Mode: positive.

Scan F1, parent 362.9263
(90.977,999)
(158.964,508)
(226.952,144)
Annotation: Reads as salt cluster ion (C5H5O10Na6+). Confidence 0.94. Eluted at 459 s.

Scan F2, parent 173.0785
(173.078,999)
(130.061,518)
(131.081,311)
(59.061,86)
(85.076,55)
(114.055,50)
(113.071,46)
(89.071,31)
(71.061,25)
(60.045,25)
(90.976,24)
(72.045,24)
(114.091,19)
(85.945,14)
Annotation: Low-mass fragments fit 131.081 C5H11N2O2+, 114.055 C5H8NO2+, 113.071 C5H9N2O+. Formula: undetermined. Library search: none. Eluted at 459 s.

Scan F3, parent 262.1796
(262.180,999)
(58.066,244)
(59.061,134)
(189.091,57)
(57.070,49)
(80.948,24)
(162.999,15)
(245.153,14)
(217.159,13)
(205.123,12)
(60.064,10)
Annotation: The ion is C16H24NO2+. A better scan would help confirm this. Confidence 0.97. Eluted at 460 s.
Assigned peaks: 57.070 C4H9+ | 58.066 C3H8N+ | 189.091 C12H13O2+ (C4H11N lost) | 205.123 C13H17O2+ (C3H7N lost) | 217.159 C15H21O+ (CH3NO lost) | 245.153 C16H21O2+ (NH3 lost) | 262.180 precursor

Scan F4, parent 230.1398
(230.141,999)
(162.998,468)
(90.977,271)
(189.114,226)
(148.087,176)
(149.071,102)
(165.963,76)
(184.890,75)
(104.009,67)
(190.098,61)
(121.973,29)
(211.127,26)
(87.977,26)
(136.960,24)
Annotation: Best ion formula, uncertain: C12H16N5+. A better scan would help confirm this. Eluted at 462 s.

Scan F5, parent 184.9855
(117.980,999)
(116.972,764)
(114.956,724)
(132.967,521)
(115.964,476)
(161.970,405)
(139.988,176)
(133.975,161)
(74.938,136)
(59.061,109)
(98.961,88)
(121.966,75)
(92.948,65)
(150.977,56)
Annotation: Reads as inorganic or metal-containing ion. Confidence 0.80. Eluted at 462 s.

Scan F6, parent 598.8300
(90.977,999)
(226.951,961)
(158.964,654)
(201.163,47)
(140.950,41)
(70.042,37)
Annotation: Reads as inorganic or metal-containing ion. Confidence 0.80. Eluted at 463 s.

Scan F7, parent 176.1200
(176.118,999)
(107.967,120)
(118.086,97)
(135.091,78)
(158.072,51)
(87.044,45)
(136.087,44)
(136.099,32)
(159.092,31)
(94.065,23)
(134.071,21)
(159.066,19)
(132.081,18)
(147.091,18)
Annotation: Best ion formula, uncertain: C10H14N3+. Eluted at 464 s.

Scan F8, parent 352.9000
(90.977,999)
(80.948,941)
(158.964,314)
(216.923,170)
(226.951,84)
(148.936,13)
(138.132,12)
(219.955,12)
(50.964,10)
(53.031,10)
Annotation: Reads as inorganic or metal-containing ion. Confidence 0.80. Eluted at 466 s.

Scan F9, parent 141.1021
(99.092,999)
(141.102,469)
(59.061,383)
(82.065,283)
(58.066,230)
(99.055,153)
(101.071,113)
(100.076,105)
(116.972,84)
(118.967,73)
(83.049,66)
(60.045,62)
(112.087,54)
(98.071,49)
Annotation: C7H13N2O+; most likely C7H12N2O as [M+H]+. No structure assigned. Confidence 0.83. Eluted at 467 s.
Assigned peaks: 58.066 C3H8N+ (C4H5NO lost) | 59.061 C2H7N2+ (C5H6O lost) | 60.045 C2H6NO+ (C5H7N lost) | 82.065 C5H8N+ (C2H5NO lost) | 83.049 C5H7O+ (C2H6N2 lost) | 99.055 C4H7N2O+ (C3H6 lost) | 99.092 C5H11N2+ (C2H2O lost) | 100.076 C5H10NO+ (C2H3N lost) | 101.071 C4H9N2O+ (C3H4 lost) | 141.102 precursor

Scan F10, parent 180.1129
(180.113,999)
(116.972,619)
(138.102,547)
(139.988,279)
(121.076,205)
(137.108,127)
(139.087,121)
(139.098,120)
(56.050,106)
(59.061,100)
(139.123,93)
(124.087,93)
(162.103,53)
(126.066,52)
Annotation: C9H14N3O+; most likely C9H13N3O as [M+H]+. No structure assigned. Confidence 0.74. Eluted at 467 s.
Assigned peaks: 56.050 C3H6N+ | 59.061 C2H7N2+ | 121.076 C7H9N2+ (C2H5NO lost) | 124.087 C6H10N3+ (C3H4O lost) | 126.066 C5H8N3O+ (C4H6 lost) | 137.108 C8H13N2+ (HNCO lost) | 138.102 C7H12N3+ (C2H2O lost) | 139.087 C7H11N2O+ (C2H3N lost) | 162.103 C9H12N3+ (H2O lost) | 180.113 precursor

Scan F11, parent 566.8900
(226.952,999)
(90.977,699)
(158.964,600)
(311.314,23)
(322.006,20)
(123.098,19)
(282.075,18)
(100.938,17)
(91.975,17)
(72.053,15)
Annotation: Reads as inorganic or metal-containing ion. Confidence 0.80. Eluted at 468 s.

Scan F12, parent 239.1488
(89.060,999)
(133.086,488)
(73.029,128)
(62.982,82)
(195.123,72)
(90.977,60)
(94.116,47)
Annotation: [M+H]+ of C10H22O6, probably pentaethylene glycol, OCCOCCOCCOCCOCCO. Class: Organooxygen compounds. Confidence 0.86. Eluted at 468 s.
Possible structures for C10H22O6 [M+H]+ (probability): pentaethylene glycol, OCCOCCOCCOCCOCCO: 86% | something else: 14%
Assigned peaks: 73.029 C3H5O2+ | 89.060 C4H9O2+ (*CCOCCO) | 133.086 C6H13O3+ (*CCOCCOCCO) | 195.123 C8H19O5+ (C2H4O lost)

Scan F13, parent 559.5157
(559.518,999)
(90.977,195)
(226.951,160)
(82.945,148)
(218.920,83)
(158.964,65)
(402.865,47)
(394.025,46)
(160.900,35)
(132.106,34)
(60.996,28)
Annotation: Reads as inorganic or metal-containing ion. Confidence 0.80. Eluted at 468 s.

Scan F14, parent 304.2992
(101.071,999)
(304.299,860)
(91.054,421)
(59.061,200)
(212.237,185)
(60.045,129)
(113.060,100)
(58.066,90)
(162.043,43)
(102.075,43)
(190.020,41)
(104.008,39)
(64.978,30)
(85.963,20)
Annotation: The ion is C21H38N+. Eluted at 468 s.

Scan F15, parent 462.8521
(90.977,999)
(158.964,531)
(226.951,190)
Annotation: Reads as salt cluster ion (C4H8O10Cl2Na6K+). Confidence 0.87. Eluted at 469 s.

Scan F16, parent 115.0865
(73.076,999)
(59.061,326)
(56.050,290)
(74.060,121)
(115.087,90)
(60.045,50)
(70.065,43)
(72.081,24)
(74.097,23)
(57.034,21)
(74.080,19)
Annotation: C5H11N2O+; most likely C5H10N2O as [M+H]+. No structure assigned. Confidence 0.90. Eluted at 469 s.
Possible structures for C5H10N2O [M+H]+ (probability): N-(1-aminopropylidene)acetamide, CCC(N)=NC(C)=O: 10% | N-ethanimidoyl-N-methylacetamide, CC(=N)N(C)C(C)=O: 5% | something else: 85%
Assigned peaks: 56.050 C3H6N+ (C2H5NO lost) | 59.061 C2H7N2+ (C3H4O lost) | 60.045 C2H6NO+ (C3H5N lost) | 70.065 C4H8N+ (CH3NO lost) | 73.076 C3H9N2+ (C2H2O lost) | 74.060 C3H8NO+ (C2H3N lost) | 115.087 precursor

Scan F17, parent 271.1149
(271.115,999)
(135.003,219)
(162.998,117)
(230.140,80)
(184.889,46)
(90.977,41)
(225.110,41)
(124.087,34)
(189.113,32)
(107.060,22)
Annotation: Reads as inorganic or metal-containing ion. A better scan would help confirm this. Confidence 0.78. Eluted at 471 s.

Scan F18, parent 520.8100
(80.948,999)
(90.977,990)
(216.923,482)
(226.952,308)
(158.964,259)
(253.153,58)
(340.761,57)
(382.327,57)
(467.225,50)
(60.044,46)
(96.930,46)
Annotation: Reads as inorganic or metal-containing ion. Confidence 0.80. Eluted at 471 s.

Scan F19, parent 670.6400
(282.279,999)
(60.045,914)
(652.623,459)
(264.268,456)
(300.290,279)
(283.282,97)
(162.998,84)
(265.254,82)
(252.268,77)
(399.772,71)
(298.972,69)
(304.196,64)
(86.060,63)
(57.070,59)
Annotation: Low-mass fragments fit 86.060 C4H8NO+, 60.045 C2H6NO+, 57.070 C4H9+. Formula: undetermined. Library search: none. Eluted at 471 s.

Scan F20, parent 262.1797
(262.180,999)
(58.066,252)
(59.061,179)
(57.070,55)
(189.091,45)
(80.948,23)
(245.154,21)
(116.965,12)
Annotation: The ion is C16H24NO2+. A better scan would help confirm this. Confidence 0.97. Eluted at 471 s.
Assigned peaks: 57.070 C4H9+ | 58.066 C3H8N+ | 189.091 C12H13O2+ (C4H11N lost) | 245.154 C16H21O2+ (NH3 lost) | 262.180 precursor

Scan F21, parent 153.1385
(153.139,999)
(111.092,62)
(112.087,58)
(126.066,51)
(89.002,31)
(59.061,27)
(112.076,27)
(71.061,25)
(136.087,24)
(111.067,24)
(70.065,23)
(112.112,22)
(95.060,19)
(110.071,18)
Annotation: Best ion formula, uncertain: C9H17N2+. Eluted at 472 s.

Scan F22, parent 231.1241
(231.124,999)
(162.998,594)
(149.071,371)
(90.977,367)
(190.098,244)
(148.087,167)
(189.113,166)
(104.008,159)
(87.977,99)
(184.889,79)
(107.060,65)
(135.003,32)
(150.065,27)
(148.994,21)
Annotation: The ion is C12H15N4O+. A better scan would help confirm this. Eluted at 475 s.

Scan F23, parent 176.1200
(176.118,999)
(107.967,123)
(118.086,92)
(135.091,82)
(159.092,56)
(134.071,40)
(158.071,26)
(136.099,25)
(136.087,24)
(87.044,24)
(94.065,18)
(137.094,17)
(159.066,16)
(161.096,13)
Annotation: Best ion formula, uncertain: C10H14N3+. Eluted at 475 s.

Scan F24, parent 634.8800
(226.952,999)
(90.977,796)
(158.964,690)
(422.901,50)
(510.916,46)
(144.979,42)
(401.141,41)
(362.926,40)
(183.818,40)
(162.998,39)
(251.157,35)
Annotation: Reads as inorganic or metal-containing ion. Confidence 0.80. Eluted at 475 s.

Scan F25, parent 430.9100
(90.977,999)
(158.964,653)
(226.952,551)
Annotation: Reads as inorganic or metal-containing ion. Confidence 0.80. Eluted at 476 s.

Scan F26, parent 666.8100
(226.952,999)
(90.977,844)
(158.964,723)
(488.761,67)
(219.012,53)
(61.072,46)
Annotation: Reads as inorganic or metal-containing ion. Confidence 0.80. Eluted at 477 s.

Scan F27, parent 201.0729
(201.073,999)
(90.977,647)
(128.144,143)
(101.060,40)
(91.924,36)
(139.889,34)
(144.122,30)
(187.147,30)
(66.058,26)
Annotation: Low-mass fragments fit 101.060 C5H9O2+. Formula: undetermined. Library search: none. Eluted at 477 s.

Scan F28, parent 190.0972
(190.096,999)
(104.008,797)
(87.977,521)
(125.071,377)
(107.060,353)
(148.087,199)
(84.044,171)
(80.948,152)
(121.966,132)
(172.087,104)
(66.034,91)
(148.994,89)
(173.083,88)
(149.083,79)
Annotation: Best ion formula, uncertain: C10H12N3O+. Eluted at 478 s.

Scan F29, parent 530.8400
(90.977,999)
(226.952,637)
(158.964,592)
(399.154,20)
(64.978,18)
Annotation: Reads as salt cluster ion (C5H9O12Cl2Na7K+). Confidence 0.85. Eluted at 478 s.

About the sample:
Source given for the study: environmental samples
Instrument: Q Exactive
Preparation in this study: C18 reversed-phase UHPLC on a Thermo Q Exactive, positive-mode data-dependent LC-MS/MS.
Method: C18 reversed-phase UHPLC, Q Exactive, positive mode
Dataset: EMP 500 Metabolomics
